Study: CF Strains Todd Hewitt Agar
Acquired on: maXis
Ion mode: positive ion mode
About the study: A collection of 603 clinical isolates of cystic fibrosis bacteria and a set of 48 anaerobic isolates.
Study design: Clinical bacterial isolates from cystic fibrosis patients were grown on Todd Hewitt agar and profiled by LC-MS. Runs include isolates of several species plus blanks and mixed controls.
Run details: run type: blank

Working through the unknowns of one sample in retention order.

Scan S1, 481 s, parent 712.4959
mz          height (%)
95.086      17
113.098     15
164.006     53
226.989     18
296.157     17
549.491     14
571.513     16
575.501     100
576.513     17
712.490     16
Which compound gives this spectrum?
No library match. No formula scored well.

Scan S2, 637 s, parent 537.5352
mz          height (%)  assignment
127.096     4
181.223     5
184.890     7
281.296     13          C18H37N2+
282.280     100         C18H36NO+
283.283     37
284.284     5
299.308     17
300.305     10
310.307     5
What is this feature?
C34H69N2O2+; most likely C34H68N2O2 as [M+H]+. No structure assigned. This scan alone may not settle the call. (p = 0.76).
Possible structures for C34H68N2O2 [M+H]+ (probability): N-[2-(hexadecanoylamino)ethyl]hexadecanamide, CCCCCCCCCCCCCCCC(=O)NCCNC(=O)CCCCCCCCCCCCCCC, p=31%; 2-hexyl-N-[2-(2-hexyldecanoylamino)ethyl]decanamide, CCCCCCCCC(CCCCCC)C(=O)NCCNC(=O)C(CCCCCC)CCCCCCCC, p=4%; something else, p=65%

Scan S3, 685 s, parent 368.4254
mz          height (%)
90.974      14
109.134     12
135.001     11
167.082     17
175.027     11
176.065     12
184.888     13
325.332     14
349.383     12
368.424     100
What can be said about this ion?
Best ion formula, uncertain: C25H54N+. This scan alone may not settle the call. Some main peaks are unassigned, so the spectrum may be mixed.

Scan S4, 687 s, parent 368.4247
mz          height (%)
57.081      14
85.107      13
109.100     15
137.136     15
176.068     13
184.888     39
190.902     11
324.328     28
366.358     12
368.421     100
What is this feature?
Best ion formula, uncertain: C25H54N+. This scan alone may not settle the call. Some main peaks are unassigned, so the spectrum may be mixed.

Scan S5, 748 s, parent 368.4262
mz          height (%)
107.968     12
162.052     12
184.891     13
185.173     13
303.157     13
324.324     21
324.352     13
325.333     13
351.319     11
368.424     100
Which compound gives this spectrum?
Best ion formula, uncertain: C25H54N+. This scan alone may not settle the call.

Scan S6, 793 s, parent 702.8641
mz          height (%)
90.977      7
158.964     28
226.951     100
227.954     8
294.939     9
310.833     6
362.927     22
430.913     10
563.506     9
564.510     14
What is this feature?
Likely salt cluster ion: C10H6O16F6Na9+. This scan alone may not settle the call. (p = 0.89)

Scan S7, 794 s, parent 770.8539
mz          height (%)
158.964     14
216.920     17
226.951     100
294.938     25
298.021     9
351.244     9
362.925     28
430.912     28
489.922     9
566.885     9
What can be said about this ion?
Likely salt cluster ion: C11H7O18F6Na10+. This scan alone may not settle the call. (p = 0.88)
